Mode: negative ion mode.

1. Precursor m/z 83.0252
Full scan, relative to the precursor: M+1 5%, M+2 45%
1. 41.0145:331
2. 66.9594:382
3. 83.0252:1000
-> Ion formula C3H3N2O-; adduct and structure open. This scan alone may not settle the call. RT = 2.4 min Energy setting: 77.

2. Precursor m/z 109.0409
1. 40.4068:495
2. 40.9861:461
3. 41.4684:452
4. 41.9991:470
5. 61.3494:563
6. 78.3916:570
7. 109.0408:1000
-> Ion formula C5H5N2O-; adduct and structure open. This scan alone may not settle the call. Much of the strong signal is not assigned to this ion. RT = 2.4 min Energy setting: 77.

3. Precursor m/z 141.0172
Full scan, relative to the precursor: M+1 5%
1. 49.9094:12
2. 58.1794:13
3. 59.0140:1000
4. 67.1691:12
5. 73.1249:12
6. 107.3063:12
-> Tentative composition C4H6NaO4-. Another ion of the same compound would help confirm this. RT = 2.4 min Energy setting: 77.
Peak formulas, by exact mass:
59.0140 C2H3O2- loss of C2H3NaO2

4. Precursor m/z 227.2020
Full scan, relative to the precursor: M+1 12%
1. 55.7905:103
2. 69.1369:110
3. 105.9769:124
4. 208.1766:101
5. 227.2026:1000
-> Ion formula C14H27O2-; adduct and structure open. This scan alone may not settle the call. RT = 2.4 min Energy setting: 77.

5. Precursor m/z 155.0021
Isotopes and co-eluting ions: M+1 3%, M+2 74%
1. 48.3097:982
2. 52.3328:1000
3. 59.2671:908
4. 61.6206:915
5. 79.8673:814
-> Tentative composition C3H7O5S-. This scan alone may not settle the call. Much of the strong signal is not assigned to this ion. RT = 2.4 min Energy setting: 77.

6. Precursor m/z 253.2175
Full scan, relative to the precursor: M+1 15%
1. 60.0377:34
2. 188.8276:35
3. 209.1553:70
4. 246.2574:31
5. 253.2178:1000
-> Ion formula C16H29O2-; adduct and structure open. Possibly formed in the source. RT = 2.4 min Energy setting: 77.

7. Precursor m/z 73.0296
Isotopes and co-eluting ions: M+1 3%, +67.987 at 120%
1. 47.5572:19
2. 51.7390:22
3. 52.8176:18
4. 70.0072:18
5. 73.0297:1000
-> Tentative composition C3H5O2-. This scan alone may not settle the call. RT = 2.4 min Energy setting: 77.

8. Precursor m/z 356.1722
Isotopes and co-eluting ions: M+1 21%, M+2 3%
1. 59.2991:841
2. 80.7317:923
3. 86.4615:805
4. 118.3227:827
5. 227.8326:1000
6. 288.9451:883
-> Tentative composition C17H26NO7-. This scan alone may not settle the call. Much of the strong signal is not assigned to this ion. RT = 2.4 min Energy setting: 77.

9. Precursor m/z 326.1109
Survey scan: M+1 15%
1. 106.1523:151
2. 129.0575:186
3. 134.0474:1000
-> Ion formula C12H16N5O6-; adduct and structure open. This scan alone may not settle the call. RT = 2.4 min Energy setting: 77.
Peak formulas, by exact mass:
134.0474 C5H4N5-
Candidates, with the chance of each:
Adenosine, Nc1ncnc2c1ncn2C1OC(CO)C(O)C1O as [M+CH3COO]-: 0.30
Nc1ncnc2c1ncn2C1OC(CO)C(O)C(O)C(O)C1O as [M-H]-: 0.03
something else: 0.67

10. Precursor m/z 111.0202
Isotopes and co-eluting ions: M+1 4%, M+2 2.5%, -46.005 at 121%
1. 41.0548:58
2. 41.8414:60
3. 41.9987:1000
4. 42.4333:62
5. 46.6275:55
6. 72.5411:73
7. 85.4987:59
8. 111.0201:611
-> Ion formula C4H3N2O2-; adduct and structure open. This scan alone may not settle the call. RT = 2.4 min Energy setting: 77.
Peak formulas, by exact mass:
111.0201 C4H3N2O2- precursor
41.9987 CNO- loss of C3H3NO

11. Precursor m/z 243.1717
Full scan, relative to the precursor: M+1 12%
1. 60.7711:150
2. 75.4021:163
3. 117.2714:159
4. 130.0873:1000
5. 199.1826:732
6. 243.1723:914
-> C12H23N2O3-; most likely C12H24N2O3 as [M-H]-. No structure assigned. RT = 2.4 min Energy setting: 77.
Peak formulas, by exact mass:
243.1723 C12H23N2O3- precursor
199.1826 C11H23N2O- loss of CO2
130.0873 C6H12NO2-
Candidates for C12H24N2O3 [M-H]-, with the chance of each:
Leucylleucine, CC(C)CC(N)C(=O)NC(CC(C)C)C(=O)O: 0.30
H-Leu-Ile-OH, CCC(C)C(NC(=O)C(N)CC(C)C)C(=O)O: 0.13
H-Ile-Leu-OH, CCC(C)C(N)C(=O)NC(CC(C)C)C(=O)O: 0.05
Isoleucylisoleucine, CCC(C)C(N)C(=O)NC(C(=O)O)C(C)CC: 0.04
something else: 0.48

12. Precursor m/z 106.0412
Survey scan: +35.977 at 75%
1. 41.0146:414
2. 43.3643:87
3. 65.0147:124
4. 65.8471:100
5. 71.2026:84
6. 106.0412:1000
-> C5H4N3-; most likely C5H5N3 as [M-H]-. No structure assigned. RT = 2.4 min Energy setting: 77.
Peak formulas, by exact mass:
106.0412 C5H4N3- precursor
65.0147 C3HN2- loss of C2H3N
Candidates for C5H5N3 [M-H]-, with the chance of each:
5-ethynyl-1H-imidazol-2-amine, C#Cc1cnc(N)[nH]1: 0.11
CC(CC#N)=NC#N (in silico): 0.04
something else: 0.85

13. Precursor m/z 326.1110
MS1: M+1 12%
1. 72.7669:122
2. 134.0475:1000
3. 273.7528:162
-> Tentatively Adenosine, Nc1ncnc2c1ncn2C1OC(CO)C(O)C1O (C10H13N5O4, [M+CH3COO]-). This scan alone may not settle the call. RT = 2.5 min Energy setting: 77.
Peak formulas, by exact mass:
134.0475 C5H4N5-
Candidates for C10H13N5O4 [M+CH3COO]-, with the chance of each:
Adenosine, Nc1ncnc2c1ncn2C1OC(CO)C(O)C1O: 0.67
something else: 0.33

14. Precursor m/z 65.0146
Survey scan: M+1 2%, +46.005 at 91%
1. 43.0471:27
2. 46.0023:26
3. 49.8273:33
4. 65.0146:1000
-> Ion formula C3HN2-; adduct and structure open. Possibly formed in the source. RT = 2.4 min Energy setting: 77.

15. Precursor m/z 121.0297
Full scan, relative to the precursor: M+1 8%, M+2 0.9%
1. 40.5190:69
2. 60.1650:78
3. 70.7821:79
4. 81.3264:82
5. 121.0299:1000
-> Ion formula C7H5O2-; adduct and structure open. This scan alone may not settle the call. RT = 2.4 min Energy setting: 77.

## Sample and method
Organism or sample type: Escherichia coli
Acquired on: Thermo Orbitrap Exploris 240
This injection: dose: 4x MIC; strain: clinical isolate; material: bacterial cell pellet; time: 4 h
Project: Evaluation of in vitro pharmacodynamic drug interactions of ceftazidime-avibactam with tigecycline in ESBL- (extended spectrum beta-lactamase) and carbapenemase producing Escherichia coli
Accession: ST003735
